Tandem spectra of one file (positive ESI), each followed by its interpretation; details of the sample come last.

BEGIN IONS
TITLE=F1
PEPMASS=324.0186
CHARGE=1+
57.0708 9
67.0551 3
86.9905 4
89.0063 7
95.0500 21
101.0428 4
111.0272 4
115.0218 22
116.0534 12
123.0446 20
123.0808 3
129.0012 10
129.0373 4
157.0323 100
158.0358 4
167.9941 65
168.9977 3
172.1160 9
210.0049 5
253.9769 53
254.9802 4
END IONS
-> Tentative formulas, best first: C13H10NO7S+ (score 0.61, explains 88%). Top candidate: [M+H]+ of C13H9NO7S. Assuming C13H10NO7S+: peaks explained: 129.0012 C5H5O2S+, 123.0446 C7H7O2+, 89.0063 C3H5OS+, 86.9905 C3H3OS+. Retention 24.0 min.

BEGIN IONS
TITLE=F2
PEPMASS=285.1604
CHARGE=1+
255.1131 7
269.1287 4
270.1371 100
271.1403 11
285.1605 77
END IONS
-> C17H21N2O2+; most likely C17H20N2O2 as [M+H]+. No structure assigned. Retention 24.3 min.
Annotated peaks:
- 270.1371 = C16H18N2O2+•
- 285.1605 = C17H21N2O2+ precursor

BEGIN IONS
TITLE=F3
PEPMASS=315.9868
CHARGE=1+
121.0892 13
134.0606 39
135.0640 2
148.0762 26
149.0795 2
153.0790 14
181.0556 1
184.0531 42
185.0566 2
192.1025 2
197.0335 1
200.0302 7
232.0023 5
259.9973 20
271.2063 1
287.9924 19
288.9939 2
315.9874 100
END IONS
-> Precursor loses CO to 287.9924. Tentative formulas, best first: C12H11ClNO3S2+ (score 0.29, explains 78%). Retention 24.3 min.

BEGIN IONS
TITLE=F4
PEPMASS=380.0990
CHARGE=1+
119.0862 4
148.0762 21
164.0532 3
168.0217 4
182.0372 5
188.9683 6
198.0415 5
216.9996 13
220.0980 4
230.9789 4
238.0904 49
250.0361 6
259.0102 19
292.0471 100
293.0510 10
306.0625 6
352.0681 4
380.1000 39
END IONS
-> Tentative formulas, best first: C18H22NO4S2+ (score 0.37, explains 95%). Retention 24.3 min.

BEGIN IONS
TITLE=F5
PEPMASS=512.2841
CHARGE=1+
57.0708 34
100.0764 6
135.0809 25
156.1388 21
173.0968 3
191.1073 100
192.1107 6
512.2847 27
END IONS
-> Low-mass fragments fit 100.0764 C5H10NO+, 57.0708 C4H9+. Tentative formulas, best first: C24H43NNaO9+ (score 0.46, explains 93%). Retention 24.4 min.

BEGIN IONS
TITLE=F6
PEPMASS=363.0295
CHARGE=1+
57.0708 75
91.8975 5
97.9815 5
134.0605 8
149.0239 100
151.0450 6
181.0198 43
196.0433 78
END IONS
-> Low-mass fragments fit 57.0708 C4H9+. Tentative formulas, best first: C15H11N2O7S+ (score 0.22, explains 85%). Retention 24.5 min.

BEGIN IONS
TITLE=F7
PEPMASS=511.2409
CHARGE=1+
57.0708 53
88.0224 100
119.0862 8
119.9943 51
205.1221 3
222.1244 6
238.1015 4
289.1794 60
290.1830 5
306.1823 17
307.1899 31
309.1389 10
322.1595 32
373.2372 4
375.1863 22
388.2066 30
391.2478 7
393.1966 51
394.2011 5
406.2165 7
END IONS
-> Low-mass fragments fit 119.0862 C9H11+, 57.0708 C4H9+. Retention 25.2 min.

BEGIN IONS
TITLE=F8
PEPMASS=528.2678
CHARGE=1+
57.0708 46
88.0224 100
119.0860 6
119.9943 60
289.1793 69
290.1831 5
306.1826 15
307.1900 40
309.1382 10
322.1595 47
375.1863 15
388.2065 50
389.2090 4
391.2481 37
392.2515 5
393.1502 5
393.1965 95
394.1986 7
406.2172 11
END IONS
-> Low-mass fragments fit 119.0860 C9H11+, 57.0708 C4H9+. Retention 25.2 min.

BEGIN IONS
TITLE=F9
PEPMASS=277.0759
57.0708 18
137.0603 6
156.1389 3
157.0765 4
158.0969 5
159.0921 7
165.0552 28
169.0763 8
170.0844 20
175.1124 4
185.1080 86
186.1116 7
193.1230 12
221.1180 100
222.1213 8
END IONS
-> Low-mass fragments fit 159.0921 C10H11N2+, 57.0708 C4H9+. Retention 25.2 min.

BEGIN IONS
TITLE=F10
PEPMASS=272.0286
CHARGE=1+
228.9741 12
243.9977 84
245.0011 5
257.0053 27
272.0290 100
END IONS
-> Best ion formula, uncertain: C11H15BrNO2+. Retention 25.4 min.
Annotated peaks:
- 228.9741 = C8H8BrNO2+•
- 243.9977 = C9H11BrNO2+
- 257.0053 = C10H12BrNO2+•
- 272.0290 = C11H15BrNO2+ precursor

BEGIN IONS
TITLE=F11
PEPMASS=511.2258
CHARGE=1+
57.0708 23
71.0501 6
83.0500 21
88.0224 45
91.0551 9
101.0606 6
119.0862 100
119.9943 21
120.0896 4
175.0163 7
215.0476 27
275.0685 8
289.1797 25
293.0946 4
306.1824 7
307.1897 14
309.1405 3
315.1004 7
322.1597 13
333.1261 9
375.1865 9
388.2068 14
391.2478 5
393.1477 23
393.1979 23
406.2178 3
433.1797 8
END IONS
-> Best ion formula, uncertain: C29H36O6P+. Retention 25.4 min.
Annotated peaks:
- 57.0708 = C4H9+
- 71.0501 = C4H7O+
- 83.0500 = C5H7O+
- 91.0551 = C7H7+
- 101.0606 = C5H9O2+
- 119.0862 = C9H11+
- 175.0163 = C6H8O4P+
- 215.0476 = C9H12O4P+
- 315.1004 = C14H20O6P+
- 322.1597 = C21H22O3+•
- 333.1261 = C18H22O4P+
- 388.2068 = C26H28O3+•
- 393.1477 = C20H26O6P+
- 433.1797 = C23H30O6P+
Candidates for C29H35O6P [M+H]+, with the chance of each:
- CC(C)(c1ccccc1)c1ccc(OP2(=O)OCC(CO)(CO)CO2)c(C(C)(C)c2ccccc2)c1 (in silico) (10%)
- none of these (90%)

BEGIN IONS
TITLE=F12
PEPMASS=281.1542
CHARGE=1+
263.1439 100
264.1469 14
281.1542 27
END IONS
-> C19H21O2+; most likely C19H20O2 as [M+H]+. No structure assigned. Retention 25.8 min.
Annotated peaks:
- 263.1439 = C19H19O+
- 281.1542 = C19H21O2+ precursor

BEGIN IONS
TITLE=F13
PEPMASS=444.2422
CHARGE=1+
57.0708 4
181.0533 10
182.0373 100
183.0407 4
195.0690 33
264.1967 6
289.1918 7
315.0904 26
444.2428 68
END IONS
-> C25H35ClN3O2+; most likely C25H34ClN3O2 as [M+H]+. No structure assigned. Likely class: Benzene and substituted derivatives. Retention 26.1 min.
Annotated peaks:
- 181.0533 = C9H10ClN2+
- 182.0373 = C9H9ClNO+
- 195.0690 = C10H12ClN2+
- 264.1967 = C16H26NO2+
- 289.1918 = C17H25N2O2+
- 315.0904 = C17H16ClN2O2+
- 444.2428 = C25H35ClN3O2+ precursor

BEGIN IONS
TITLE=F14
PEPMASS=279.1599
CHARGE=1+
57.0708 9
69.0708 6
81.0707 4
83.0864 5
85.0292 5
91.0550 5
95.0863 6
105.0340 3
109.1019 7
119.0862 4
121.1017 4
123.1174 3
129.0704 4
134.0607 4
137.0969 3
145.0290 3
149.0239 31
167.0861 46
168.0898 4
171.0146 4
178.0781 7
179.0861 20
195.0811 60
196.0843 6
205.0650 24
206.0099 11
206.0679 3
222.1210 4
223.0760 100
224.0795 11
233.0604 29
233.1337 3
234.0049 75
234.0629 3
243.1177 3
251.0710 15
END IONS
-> Composition C16H23O4+; not identified further. Much of the strong signal is not assigned to this ion. Retention 26.1 min.

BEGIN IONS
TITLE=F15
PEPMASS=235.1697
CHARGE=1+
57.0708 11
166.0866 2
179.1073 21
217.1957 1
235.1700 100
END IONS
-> [M+H]+ of C15H22O2; a weak lead is 3,5-Ditert-butyl-4-hydroxybenzaldehyde, CC(C)(C)c1cc(C=O)cc(C(C)(C)C)c1O or something close to it. Retention 26.1 min.
Annotated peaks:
- 57.0708 = C4H9+
- 179.1073 = C11H15O2+
- 235.1700 = C15H23O2+ precursor
Candidates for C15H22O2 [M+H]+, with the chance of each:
- 3,5-Ditert-butyl-4-hydroxybenzaldehyde, CC(C)(C)c1cc(C=O)cc(C(C)(C)C)c1O (34%)
- 3,5-Di-tert-butylsalicylaldehyde, CC(C)(C)c1cc(C=O)c(O)c(C(C)(C)C)c1 (19%)
- 3,5-Di-tert-butylbenzoic acid, CC(C)(C)c1cc(C(=O)O)cc(C(C)(C)C)c1 (3%)
- none of these (44%)

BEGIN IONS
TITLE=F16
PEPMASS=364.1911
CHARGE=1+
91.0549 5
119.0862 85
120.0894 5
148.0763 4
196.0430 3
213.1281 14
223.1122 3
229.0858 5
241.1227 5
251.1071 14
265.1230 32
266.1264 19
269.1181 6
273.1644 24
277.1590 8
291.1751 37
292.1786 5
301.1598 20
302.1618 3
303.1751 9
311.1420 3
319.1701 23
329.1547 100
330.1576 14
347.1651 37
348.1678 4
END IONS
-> C23H26NO3+; most likely C23H22O3 as [M+NH4]+. No structure assigned. Retention 26.2 min.
Annotated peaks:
- 91.0549 = C7H7+
- 119.0862 = C9H11+
- 213.1281 = C15H17O+
- 265.1230 = C18H17O2+
- 269.1181 = C17H17O3+
- 291.1751 = C21H23O+
- 301.1598 = C22H21O+
- 303.1751 = C22H23O+
- 319.1701 = C22H23O2+
- 329.1547 = C23H21O2+
- 347.1651 = C23H23O3+

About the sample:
Source given for the study: environmental samples
Study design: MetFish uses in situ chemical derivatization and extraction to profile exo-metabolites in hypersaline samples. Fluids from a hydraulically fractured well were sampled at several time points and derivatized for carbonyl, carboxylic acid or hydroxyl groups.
Run details: method: hydroxyl derivatization
Dataset: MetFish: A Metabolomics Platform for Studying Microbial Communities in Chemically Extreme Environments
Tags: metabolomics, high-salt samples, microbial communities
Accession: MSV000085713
